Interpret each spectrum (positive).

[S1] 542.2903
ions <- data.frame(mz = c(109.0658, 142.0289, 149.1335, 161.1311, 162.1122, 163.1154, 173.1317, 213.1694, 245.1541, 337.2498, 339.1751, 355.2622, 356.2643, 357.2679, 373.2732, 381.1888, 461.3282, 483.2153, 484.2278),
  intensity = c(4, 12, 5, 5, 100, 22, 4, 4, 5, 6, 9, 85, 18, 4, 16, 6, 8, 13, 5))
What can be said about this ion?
Mass differences fit C3H9N to 483.2153. Low-mass fragments fit 162.1122 C7H16NO3+. Formula: undetermined. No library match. Retention 303 s.

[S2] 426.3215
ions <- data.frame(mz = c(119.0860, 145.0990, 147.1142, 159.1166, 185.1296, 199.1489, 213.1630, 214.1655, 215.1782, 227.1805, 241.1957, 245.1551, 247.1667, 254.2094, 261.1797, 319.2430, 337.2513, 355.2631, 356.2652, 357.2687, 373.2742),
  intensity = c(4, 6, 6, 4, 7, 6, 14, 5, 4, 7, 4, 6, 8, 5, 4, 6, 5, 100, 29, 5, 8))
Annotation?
cholic acid, CC(CCC(=O)O)C1CCC2C3C(O)CC4CC(O)CCC4(C)C3CC(O)C12C or a close isomer (C24H40O5, [M+NH4]+). Likely class: Steroids and steroid derivatives. This scan alone may not settle the call. Estimated probability 0.90. Retention 311 s.
Peak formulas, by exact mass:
  m/z 119.0860 C9H11+
  m/z 159.1166 C12H15+
  m/z 213.1630 C16H21+
  m/z 215.1782 C16H23+
  m/z 254.2094 C15H28NO2+ (loss of C9H16O3)
  m/z 337.2513 C24H33O+ (loss of H11NO4)
  m/z 355.2631 C24H35O2+ (loss of H9NO3)
Ranked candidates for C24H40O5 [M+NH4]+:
  35% cholic acid, CC(CCC(=O)O)C1CCC2C3C(O)CC4CC(O)CCC4(C)C3CC(O)C12C
  5% CC(CCC(=O)O)C1C(O)CC2C3C(O)CC4CCCCC4(C)C3CC(O)C21C
  5% CC(CCC(=O)O)C1CC(O)C2C3CCC4CC(O)CCC4(C)C3C(O)CC12C
  4% avicholic acid, CC(CCC(=O)O)C1C(O)CC2C3C(O)CC4CC(O)CCC4(C)C3CCC21C
  3% CC(CCC(=O)O)C1CCC2C3C(O)CC4CC(O)CCC4(C)C3C(O)CC12C
  48% other

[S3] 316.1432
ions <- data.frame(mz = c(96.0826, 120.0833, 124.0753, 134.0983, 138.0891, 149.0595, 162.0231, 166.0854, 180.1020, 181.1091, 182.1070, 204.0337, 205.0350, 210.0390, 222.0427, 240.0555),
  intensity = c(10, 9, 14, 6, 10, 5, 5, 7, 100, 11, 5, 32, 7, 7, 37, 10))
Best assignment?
Reads as calcium adduct ion (CaC13H26NO5+). Estimated probability 0.51. Retention 313 s.

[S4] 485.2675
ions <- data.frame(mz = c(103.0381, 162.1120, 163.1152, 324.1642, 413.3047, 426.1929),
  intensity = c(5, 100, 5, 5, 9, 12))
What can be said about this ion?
Mass differences fit C3H9N to 426.1929. Low-mass fragments fit 162.1120 C7H16NO3+. Formula: undetermined. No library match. Retention 314 s.

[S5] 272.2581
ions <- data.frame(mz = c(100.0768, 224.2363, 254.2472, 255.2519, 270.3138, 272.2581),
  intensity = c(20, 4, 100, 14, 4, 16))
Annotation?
Ion formula probably C16H34NO2+. This scan alone may not settle the call. Estimated probability 0.86. Retention 316 s.
Peak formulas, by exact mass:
  m/z 224.2363 C15H30N+ (loss of CH4O2)
  m/z 254.2472 C16H32NO+ (loss of H2O)
  m/z 272.2581 precursor

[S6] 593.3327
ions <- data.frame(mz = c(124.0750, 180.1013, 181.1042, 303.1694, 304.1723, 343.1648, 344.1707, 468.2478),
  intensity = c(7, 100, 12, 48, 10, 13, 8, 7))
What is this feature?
Tentatively Urobilinogen, CCC1=C(C)C(Cc2[nH]c(Cc3[nH]c(CC4NC(=O)C(C)=C4CC)c(C)c3CCC(=O)O)c(CCC(=O)O)c2C)NC1=O (C33H44N4O6, [M+H]+). Likely class: Tetrapyrroles and derivatives. Estimated probability 0.65. Retention 317 s.
Peak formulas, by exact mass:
  m/z 124.0750 C7H10NO+
  m/z 180.1013 C10H14NO2+
  m/z 303.1694 C17H23N2O3+
  m/z 343.1648 C19H23N2O4+
  m/z 468.2478 C26H34N3O5+ (loss of C7H11NO)
Ranked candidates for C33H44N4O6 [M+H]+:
  65% Urobilinogen, CCC1=C(C)C(Cc2[nH]c(Cc3[nH]c(CC4NC(=O)C(C)=C4CC)c(C)c3CCC(=O)O)c(CCC(=O)O)c2C)NC1=O
  6% CCC1=C(C)C(Cc2[nH]c(Cc3[nH]c(CC4NC(=O)C(CC)=C4C)c(C)c3CCC(=O)O)c(CCC(=O)O)c2C)NC1=O
  29% other

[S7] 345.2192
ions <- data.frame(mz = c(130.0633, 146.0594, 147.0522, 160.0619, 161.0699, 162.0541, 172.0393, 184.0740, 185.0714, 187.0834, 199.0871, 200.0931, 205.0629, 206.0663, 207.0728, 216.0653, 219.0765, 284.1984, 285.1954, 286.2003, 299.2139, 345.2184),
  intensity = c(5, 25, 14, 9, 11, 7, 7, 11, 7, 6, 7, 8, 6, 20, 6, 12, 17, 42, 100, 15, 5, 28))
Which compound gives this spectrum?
Ion C20H29N2O3+, likely [M+H]+ of C20H28N2O3; structure open. Estimated probability 0.85. Retention 318 s.
Peak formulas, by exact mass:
  m/z 146.0594 C9H8NO+ (loss of C11H21NO2)
  m/z 161.0699 C9H9N2O+ (loss of C11H20O2)
  m/z 162.0541 C9H8NO2+ (loss of C11H21NO)
  m/z 172.0393 C10H6NO2+ (loss of C10H23NO)
  m/z 216.0653 C12H10NO3+ (loss of C8H19N)
  m/z 219.0765 C11H11N2O3+ (loss of C9H18)
  m/z 285.1954 C18H25N2O+ (loss of C2H4O2)
  m/z 345.2184 precursor

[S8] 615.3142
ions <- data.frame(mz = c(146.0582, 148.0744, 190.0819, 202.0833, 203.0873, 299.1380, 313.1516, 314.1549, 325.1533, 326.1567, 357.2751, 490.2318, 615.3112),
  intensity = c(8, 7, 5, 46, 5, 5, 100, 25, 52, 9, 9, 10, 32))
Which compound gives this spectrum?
Likely Urobilinogen, CCC1=C(C)C(Cc2[nH]c(Cc3[nH]c(CC4NC(=O)C(C)=C4CC)c(C)c3CCC(=O)O)c(CCC(=O)O)c2C)NC1=O (C33H44N4O6, [M+Na]+). Likely class: Tetrapyrroles and derivatives. Estimated probability 0.71. Retention 318 s.
Peak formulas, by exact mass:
  m/z 148.0744 C9H10NO+
  m/z 190.0819 C6H12N3O4+
  m/z 202.0833 C10H13NNaO2+
  m/z 299.1380 C17H19N2O3+
  m/z 313.1516 C16H22N2NaO3+
  m/z 325.1533 C19H21N2O3+
  m/z 615.3112 precursor
Ranked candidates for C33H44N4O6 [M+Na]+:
  71% Urobilinogen, CCC1=C(C)C(Cc2[nH]c(Cc3[nH]c(CC4NC(=O)C(C)=C4CC)c(C)c3CCC(=O)O)c(CCC(=O)O)c2C)NC1=O
  8% CCC1=C(C)C(Cc2[nH]c(Cc3[nH]c(CC4NC(=O)C(CC)=C4C)c(C)c3CCC(=O)O)c(CCC(=O)O)c2C)NC1=O
  21% other

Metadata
Sample origin: Homo sapiens
Mass spectrometer: maXis
Preparation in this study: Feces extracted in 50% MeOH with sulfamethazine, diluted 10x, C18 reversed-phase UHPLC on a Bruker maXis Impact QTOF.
This injection: method: C18 RP-UHPLC, Bruker maXis Impact; extract: 50% methanol; clinical group: HIV infection with opioid and methamphetamine addiction; material: feces; treatment: no buffer
Data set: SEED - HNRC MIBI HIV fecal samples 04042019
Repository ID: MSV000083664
